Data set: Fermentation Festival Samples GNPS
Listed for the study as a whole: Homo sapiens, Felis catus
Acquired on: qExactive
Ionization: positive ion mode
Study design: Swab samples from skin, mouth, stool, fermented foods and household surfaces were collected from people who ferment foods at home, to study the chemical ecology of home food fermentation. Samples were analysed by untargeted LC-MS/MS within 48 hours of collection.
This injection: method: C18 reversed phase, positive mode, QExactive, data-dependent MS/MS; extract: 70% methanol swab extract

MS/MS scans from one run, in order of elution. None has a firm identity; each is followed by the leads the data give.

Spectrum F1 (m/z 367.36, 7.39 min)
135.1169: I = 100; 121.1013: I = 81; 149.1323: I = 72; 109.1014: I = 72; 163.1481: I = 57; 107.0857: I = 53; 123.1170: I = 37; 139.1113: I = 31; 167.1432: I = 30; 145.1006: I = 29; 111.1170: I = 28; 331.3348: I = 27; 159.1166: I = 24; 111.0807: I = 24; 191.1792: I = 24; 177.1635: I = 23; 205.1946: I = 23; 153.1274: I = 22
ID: Fragments with one fitting formula: 163.1481 C12H19+, 149.1323 C11H17+, 135.1169 C10H15+, 109.1014 C8H13+, 107.0857 C8H11+. No confident formula. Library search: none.

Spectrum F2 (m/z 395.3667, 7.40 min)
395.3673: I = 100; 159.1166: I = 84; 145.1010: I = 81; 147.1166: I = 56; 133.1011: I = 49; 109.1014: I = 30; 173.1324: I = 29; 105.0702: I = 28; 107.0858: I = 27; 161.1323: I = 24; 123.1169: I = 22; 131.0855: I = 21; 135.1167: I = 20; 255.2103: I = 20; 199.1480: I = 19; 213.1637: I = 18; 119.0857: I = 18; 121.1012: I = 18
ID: Fragments with one fitting formula: 159.1166 C12H15+, 147.1166 C11H15+, 145.1010 C11H13+, 133.1011 C10H13+, 109.1014 C8H13+. No confident formula. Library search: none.

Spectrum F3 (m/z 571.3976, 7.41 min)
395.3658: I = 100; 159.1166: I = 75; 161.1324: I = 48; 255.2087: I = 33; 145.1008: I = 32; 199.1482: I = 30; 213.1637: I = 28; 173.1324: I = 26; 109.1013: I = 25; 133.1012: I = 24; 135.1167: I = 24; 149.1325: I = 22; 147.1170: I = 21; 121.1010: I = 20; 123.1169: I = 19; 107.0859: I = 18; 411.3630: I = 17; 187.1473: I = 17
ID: Fragments with one fitting formula: 173.1324 C13H17+, 161.1324 C12H17+, 159.1166 C12H15+, 145.1008 C11H13+, 109.1013 C8H13+. No confident formula. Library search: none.

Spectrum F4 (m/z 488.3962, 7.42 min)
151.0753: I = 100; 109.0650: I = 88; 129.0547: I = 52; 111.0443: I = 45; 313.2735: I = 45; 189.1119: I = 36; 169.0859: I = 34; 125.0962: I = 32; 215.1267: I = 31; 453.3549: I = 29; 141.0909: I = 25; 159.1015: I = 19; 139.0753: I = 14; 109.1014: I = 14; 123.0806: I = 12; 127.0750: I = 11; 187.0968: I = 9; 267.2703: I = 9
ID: Fragments with one fitting formula: 129.0547 C6H9O3+, 125.0962 C8H13O+, 111.0443 C6H7O2+, 109.1014 C8H13+, 109.0650 C7H9O+. No confident formula. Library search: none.

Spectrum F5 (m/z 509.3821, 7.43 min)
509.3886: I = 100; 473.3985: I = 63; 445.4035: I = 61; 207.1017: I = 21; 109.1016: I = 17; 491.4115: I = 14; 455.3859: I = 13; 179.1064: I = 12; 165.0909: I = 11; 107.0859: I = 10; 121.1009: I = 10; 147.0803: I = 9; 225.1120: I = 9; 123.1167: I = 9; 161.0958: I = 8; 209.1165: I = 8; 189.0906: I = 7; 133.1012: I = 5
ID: Fragments with one fitting formula: 133.1012 C10H13+, 123.1167 C9H15+, 109.1016 C8H13+, 107.0859 C8H11+. No confident formula. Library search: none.

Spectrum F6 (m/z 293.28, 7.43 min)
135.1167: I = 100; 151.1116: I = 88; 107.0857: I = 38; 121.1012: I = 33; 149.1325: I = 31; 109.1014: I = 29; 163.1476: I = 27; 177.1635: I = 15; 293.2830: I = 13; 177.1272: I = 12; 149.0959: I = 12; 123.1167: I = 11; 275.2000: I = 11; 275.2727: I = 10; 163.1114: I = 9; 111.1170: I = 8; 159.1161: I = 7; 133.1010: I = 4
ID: No confident formula. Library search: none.

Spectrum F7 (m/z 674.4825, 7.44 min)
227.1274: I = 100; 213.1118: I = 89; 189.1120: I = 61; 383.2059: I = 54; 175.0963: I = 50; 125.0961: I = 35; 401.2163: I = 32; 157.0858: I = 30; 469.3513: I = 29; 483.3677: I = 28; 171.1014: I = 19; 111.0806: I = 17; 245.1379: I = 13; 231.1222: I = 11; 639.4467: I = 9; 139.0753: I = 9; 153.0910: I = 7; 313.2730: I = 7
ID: Fragments with one fitting formula: 111.0806 C7H11O+. No confident formula. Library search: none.

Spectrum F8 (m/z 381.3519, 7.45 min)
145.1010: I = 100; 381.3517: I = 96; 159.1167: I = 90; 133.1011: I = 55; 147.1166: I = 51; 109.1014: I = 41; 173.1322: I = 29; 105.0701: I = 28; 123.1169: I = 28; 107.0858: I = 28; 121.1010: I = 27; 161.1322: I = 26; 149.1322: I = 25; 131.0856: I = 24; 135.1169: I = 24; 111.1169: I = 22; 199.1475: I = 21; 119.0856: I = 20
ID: Fragments with one fitting formula: 159.1167 C12H15+, 147.1166 C11H15+, 145.1010 C11H13+, 133.1011 C10H13+, 109.1014 C8H13+. No confident formula. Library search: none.

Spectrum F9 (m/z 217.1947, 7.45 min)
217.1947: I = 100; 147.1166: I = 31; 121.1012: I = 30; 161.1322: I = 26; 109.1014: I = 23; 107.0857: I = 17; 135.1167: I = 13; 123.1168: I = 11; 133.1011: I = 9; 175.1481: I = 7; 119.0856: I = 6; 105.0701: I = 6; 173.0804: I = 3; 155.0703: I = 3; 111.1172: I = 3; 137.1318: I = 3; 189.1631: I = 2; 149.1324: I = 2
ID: The ion at 109.1014 would be the monomer if this is a proton-bound dimer. Fragments with one fitting formula: 161.1322 C12H17+, 147.1166 C11H15+, 135.1167 C10H15+, 109.1014 C8H13+, 107.0857 C8H11+. No confident formula. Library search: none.

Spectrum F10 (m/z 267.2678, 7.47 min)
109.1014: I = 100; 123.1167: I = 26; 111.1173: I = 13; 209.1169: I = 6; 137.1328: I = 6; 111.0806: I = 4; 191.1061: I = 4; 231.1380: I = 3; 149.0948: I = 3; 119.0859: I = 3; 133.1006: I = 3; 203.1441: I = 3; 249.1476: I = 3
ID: Fragments with one fitting formula: 137.1328 C10H17+, 123.1167 C9H15+, 111.1173 C8H15+, 109.1014 C8H13+. No confident formula. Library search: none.

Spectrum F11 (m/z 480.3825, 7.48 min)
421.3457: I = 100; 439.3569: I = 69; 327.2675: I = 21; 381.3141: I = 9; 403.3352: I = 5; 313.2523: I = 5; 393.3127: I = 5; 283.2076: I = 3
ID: No confident formula. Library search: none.

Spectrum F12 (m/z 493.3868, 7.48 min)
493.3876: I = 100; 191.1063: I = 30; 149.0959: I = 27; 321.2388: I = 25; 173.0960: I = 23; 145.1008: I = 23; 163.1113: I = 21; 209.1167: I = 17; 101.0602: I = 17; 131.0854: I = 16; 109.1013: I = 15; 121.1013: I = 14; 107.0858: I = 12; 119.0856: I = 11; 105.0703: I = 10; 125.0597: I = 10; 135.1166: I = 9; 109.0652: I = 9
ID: Fragments with one fitting formula: 145.1008 C11H13+, 131.0854 C10H11+, 109.1013 C8H13+, 107.0858 C8H11+, 101.0602 C5H9O2+. No confident formula. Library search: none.

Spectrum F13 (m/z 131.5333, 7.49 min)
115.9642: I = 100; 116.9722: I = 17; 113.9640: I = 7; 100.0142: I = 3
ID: Reads as inorganic or metal-containing ion.

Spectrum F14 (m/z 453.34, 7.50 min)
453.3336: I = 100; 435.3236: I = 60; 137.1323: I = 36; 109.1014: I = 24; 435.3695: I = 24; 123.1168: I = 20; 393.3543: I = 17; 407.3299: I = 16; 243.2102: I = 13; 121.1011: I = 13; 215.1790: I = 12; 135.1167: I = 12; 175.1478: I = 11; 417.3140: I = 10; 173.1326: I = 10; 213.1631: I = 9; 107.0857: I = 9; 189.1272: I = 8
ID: Fragments with one fitting formula: 173.1326 C13H17+, 137.1323 C10H17+, 135.1167 C10H15+, 123.1168 C9H15+, 109.1014 C8H13+. No confident formula. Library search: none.

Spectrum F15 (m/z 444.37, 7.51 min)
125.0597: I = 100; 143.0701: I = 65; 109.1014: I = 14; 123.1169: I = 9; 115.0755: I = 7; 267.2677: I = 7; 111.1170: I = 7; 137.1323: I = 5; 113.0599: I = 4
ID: Fragments with one fitting formula: 123.1169 C9H15+, 115.0755 C6H11O2+, 111.1170 C8H15+, 109.1014 C8H13+. No confident formula. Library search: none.

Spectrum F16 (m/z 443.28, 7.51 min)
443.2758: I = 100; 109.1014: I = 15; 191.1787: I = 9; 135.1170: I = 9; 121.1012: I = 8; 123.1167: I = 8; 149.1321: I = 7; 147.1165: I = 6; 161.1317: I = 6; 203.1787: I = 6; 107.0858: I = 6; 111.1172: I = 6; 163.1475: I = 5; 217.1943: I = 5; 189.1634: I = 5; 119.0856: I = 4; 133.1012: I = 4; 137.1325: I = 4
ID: Fragments with one fitting formula: 149.1321 C11H17+, 147.1165 C11H15+, 135.1170 C10H15+, 123.1167 C9H15+, 109.1014 C8H13+. No confident formula. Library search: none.

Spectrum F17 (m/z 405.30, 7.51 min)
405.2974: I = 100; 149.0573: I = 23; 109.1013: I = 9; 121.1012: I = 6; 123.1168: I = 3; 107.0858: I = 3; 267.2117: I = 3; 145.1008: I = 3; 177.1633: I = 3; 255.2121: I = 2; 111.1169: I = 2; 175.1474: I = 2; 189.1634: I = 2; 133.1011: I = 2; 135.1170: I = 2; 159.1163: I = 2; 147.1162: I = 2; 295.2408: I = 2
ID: Fragments with one fitting formula: 145.1008 C11H13+, 123.1168 C9H15+, 111.1169 C8H15+, 109.1013 C8H13+, 107.0858 C8H11+. No confident formula. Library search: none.

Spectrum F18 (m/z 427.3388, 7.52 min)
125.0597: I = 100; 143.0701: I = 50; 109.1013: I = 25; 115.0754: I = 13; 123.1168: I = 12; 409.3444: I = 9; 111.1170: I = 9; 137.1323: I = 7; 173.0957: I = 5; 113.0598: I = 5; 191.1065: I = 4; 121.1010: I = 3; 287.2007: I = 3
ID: Fragments with one fitting formula: 137.1323 C10H17+, 123.1168 C9H15+, 115.0754 C6H11O2+, 111.1170 C8H15+, 109.1013 C8H13+. No confident formula. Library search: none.

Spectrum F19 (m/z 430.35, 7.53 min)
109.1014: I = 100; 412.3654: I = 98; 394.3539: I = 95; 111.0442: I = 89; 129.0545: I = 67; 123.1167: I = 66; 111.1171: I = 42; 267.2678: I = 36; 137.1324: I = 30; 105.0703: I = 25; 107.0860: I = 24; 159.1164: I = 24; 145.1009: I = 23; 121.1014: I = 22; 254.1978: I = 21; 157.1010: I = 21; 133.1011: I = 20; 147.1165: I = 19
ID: Fragments with one fitting formula: 137.1324 C10H17+, 123.1167 C9H15+, 111.1171 C8H15+, 111.0442 C6H7O2+, 109.1014 C8H13+. No confident formula. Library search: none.

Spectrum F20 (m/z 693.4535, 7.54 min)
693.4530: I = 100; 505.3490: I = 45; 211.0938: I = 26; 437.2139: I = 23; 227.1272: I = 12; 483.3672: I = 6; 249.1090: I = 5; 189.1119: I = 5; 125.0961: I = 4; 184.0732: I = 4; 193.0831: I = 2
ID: No confident formula. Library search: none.

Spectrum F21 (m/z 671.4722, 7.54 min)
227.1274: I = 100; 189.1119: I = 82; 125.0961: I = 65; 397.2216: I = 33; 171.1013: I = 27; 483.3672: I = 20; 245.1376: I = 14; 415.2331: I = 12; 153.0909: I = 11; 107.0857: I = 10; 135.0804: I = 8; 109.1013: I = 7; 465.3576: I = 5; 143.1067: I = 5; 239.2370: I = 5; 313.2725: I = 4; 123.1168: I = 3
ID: Fragments with one fitting formula: 109.1013 C8H13+, 107.0857 C8H11+. No confident formula. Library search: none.

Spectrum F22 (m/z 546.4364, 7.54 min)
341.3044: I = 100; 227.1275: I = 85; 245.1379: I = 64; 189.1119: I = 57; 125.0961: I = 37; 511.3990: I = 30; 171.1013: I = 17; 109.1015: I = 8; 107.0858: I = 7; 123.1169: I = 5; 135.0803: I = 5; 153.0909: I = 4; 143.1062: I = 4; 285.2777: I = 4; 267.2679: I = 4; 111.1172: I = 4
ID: Fragments with one fitting formula: 123.1169 C9H15+, 109.1015 C8H13+, 107.0858 C8H11+. No confident formula. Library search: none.

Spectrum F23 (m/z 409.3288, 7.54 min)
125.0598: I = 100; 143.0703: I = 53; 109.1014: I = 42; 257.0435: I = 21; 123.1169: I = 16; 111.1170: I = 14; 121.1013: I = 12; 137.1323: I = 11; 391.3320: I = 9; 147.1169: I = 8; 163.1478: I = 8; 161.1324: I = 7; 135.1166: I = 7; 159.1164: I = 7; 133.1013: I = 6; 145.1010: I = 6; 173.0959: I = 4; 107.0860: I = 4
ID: Fragments with one fitting formula: 137.1323 C10H17+, 125.0598 C7H9O2+, 123.1169 C9H15+, 111.1170 C8H15+, 109.1014 C8H13+. No confident formula. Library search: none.

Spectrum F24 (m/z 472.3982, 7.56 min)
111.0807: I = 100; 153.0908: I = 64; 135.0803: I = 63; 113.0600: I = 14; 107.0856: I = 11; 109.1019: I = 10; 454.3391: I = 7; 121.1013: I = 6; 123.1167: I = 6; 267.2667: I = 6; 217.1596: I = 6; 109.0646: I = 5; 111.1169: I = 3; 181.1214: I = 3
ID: Fragments with one fitting formula: 123.1167 C9H15+, 113.0600 C6H9O2+, 111.0807 C7H11O+, 109.1019 C8H13+, 107.0856 C8H11+. No confident formula. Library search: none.

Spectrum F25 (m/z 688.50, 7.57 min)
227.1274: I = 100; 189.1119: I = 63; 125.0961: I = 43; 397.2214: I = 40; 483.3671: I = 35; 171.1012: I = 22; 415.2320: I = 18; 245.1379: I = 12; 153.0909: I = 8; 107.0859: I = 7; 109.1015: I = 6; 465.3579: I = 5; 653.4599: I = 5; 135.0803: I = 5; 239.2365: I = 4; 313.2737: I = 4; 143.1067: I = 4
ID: Fragments with one fitting formula: 109.1015 C8H13+, 107.0859 C8H11+. No confident formula. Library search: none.
